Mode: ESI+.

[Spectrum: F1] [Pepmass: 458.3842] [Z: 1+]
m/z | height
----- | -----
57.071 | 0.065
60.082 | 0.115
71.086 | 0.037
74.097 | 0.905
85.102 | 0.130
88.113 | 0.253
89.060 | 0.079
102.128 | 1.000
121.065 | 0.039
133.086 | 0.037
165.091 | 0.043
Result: Best ion formula, uncertain: C26H52NO5+. The spectrum may be mixed. Eluted at 243 s. CE 30.
Peak assignments: 165.091 C10H13O2+ | 102.128 C6H16N+ | 88.113 C5H14N+ | 85.102 C6H13+ | 74.097 C4H12N+ | 60.082 C3H10N+ | 57.071 C4H9+

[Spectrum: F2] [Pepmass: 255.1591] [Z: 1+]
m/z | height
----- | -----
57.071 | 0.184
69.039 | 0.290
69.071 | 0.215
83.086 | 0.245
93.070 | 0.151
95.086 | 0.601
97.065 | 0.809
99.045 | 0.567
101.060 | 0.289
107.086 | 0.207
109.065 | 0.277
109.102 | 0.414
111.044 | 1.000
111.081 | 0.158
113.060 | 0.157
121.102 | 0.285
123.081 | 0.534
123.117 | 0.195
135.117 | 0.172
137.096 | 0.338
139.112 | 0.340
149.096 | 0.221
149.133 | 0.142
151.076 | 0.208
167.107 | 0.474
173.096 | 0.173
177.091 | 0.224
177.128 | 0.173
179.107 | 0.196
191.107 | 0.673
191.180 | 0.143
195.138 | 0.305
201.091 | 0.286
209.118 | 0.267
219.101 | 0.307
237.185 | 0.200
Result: Ion C14H23O4+, likely [M+H]+ of C14H22O4; structure open. Eluted at 246 s. CE 30.
Peak assignments: 209.118 C12H17O3+ | 195.138 C12H19O2+ | 191.107 C12H15O2+ | 179.107 C11H15O2+ | 177.128 C12H17O+ | 177.091 C11H13O2+ | 173.096 C12H13O+ | 167.107 C10H15O2+ | 151.076 C9H11O2+ | 149.133 C11H17+ | 149.096 C10H13O+ | 139.112 C9H15O+ | 137.096 C9H13O+ | 135.117 C10H15+ | 123.117 C9H15+ | 123.081 C8H11O+ | 121.102 C9H13+ | 113.060 C6H9O2+ | 111.081 C7H11O+ | 111.044 C6H7O2+ | 109.102 C8H13+ | 109.065 C7H9O+ | 107.086 C8H11+ | 101.060 C5H9O2+ | 99.045 C5H7O2+ | 97.065 C6H9O+ | 95.086 C7H11+ | 93.070 C7H9+ | 83.086 C6H11+ | 69.071 C5H9+ | 57.071 C4H9+

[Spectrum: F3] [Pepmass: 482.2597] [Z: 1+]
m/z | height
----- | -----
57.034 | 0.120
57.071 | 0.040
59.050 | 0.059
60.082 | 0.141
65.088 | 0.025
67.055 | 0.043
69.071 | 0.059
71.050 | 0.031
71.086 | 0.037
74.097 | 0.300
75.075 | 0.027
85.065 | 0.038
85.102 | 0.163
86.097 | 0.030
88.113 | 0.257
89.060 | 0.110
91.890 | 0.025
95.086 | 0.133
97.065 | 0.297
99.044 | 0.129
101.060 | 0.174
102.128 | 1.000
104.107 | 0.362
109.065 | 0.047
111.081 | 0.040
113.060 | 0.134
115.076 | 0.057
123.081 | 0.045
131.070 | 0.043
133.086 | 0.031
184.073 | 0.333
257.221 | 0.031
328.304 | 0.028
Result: Fragments with one fitting formula: 115.076 C6H11O2+, 113.060 C6H9O2+, 104.107 C5H14NO+, 102.128 C6H16N+, 101.060 C5H9O2+, 99.044 C5H7O2+, 97.065 C6H9O+, 95.086 C7H11+, 89.060 C4H9O2+, 88.113 C5H14N+, 85.102 C6H13+, 74.097 C4H12N+, 69.071 C5H9+, 60.082 C3H10N+, 59.050 C3H7O+. Possible markers: 104.107 (choline). Eluted at 246 s. CE 30.

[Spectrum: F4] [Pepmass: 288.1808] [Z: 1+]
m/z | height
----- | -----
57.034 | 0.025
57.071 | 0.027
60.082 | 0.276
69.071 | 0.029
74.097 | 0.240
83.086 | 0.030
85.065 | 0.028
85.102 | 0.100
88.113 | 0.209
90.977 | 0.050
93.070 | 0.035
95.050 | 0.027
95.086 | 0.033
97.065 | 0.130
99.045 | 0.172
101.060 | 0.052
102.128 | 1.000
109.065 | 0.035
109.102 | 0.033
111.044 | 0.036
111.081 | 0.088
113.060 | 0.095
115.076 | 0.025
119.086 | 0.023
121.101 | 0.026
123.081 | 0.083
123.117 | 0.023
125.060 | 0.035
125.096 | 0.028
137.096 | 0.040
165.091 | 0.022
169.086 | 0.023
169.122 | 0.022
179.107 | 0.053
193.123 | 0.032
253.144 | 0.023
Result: Best ion formula, uncertain: C14H26NO5+. The spectrum may be mixed. Eluted at 246 s. CE 30.
Peak assignments: 179.107 C11H15O2+ | 123.081 C8H11O+ | 113.060 C6H9O2+ | 111.081 C7H11O+ | 101.060 C5H9O2+ | 99.045 C5H7O2+ | 97.065 C6H9O+ | 85.102 C6H13+

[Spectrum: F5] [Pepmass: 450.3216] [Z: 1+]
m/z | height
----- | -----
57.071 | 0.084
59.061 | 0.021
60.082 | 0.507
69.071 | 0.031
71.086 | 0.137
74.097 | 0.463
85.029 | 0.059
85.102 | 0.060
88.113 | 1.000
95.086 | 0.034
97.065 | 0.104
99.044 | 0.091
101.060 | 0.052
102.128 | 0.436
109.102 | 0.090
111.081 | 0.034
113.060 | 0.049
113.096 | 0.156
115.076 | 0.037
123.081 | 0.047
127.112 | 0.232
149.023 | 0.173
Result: Best ion formula, uncertain: C26H44NO5+. The spectrum may be mixed. Eluted at 246 s. CE 30.
Peak assignments: 149.023 C8H5O3+ | 127.112 C8H15O+ | 123.081 C8H11O+ | 113.096 C7H13O+ | 113.060 C6H9O2+ | 109.102 C8H13+ | 102.128 C6H16N+ | 101.060 C5H9O2+ | 99.044 C5H7O2+ | 97.065 C6H9O+ | 88.113 C5H14N+ | 85.102 C6H13+ | 85.029 C4H5O2+ | 74.097 C4H12N+ | 71.086 C5H11+ | 60.082 C3H10N+ | 57.071 C4H9+

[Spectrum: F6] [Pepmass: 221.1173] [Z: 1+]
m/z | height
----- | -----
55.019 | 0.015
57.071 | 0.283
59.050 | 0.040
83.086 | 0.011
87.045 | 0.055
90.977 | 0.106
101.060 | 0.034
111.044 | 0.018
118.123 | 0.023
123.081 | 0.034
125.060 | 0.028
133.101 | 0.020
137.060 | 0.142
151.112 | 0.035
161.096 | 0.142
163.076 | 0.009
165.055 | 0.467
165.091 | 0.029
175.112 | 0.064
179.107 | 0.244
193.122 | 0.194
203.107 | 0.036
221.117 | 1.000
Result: Ion C13H17O3+, likely [M+H]+ of C13H16O3; structure open. Eluted at 246 s. CE 30.
Peak assignments: 221.117 C13H17O3+ (precursor) | 203.107 C13H15O2+ | 193.122 C12H17O2+ | 179.107 C11H15O2+ | 175.112 C12H15O+ | 165.091 C10H13O2+ | 165.055 C9H9O3+ | 161.096 C11H13O+ | 151.112 C10H15O+ | 137.060 C8H9O2+ | 133.101 C10H13+ | 125.060 C7H9O2+ | 123.081 C8H11O+ | 101.060 C5H9O2+ | 87.045 C4H7O2+ | 59.050 C3H7O+ | 57.071 C4H9+

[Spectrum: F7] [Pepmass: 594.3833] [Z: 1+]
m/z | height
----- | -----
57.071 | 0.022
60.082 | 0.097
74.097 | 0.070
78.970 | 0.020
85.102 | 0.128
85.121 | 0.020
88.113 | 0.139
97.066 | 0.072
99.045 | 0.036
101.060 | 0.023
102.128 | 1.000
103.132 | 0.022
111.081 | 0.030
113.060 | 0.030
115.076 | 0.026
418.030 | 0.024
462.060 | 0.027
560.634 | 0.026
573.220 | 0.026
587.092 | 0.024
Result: Fragments with one fitting formula: 102.128 C6H16N+, 97.066 C6H9O+, 88.113 C5H14N+, 85.102 C6H13+, 74.097 C4H12N+, 60.082 C3H10N+. Tentative formulas, best first: C29H56NO11+, score 0.18; C33H56NO6S+, score 0.08. Eluted at 248 s. CE 30.

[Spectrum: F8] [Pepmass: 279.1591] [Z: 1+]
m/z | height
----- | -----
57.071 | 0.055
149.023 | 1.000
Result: Ion C16H23O4+, likely [M+H]+ of C16H22O4; structure open. Class: Benzene and substituted derivatives. Eluted at 250 s. CE 30.
Structure candidates for C16H22O4 [M+H]+, most likely first: Dibutyl phthalate, CCCCOC(=O)c1ccccc1C(=O)OCCCC 30% | Diisobutyl phthalate, CC(C)COC(=O)c1ccccc1C(=O)OCC(C)C 11% | none of these 59%
Peak assignments: 149.023 C8H5O3+ | 57.071 C4H9+

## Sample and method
Organism: Homo sapiens
MS platform: Thermo Q Exactive Orbitrap
Study design: Untargeted lipidomics of MiaPaCa-2 pancreatic cancer cells compared between control and cystine limitation stress adapted (CLSA) cells. The study asks how chronic cystine limitation reprograms lipid metabolism.
Preparation in this study: Cells scraped, lipids extracted with methanol/MTBE/water, upper phase dried; reversed-phase C18 LC on Thermo Q Exactive Orbitrap with positive/negative polarity switching.
Run details: strain: MiaPaCa-2; extract: methanol/MTBE/water lipid extraction (upper MTBE phase); material: pancreatic cancer cells; chromatography: Reversed phase; Cadenza CD-C18 HPLC column (3.0 μm) 2.0 mm i.d. x 150 mm length (Imtakt, CD025)
Title: The effects of cystine limitation stress adaptation (CLSA) to lipidomics changes in pancreatic cancer cells
Repository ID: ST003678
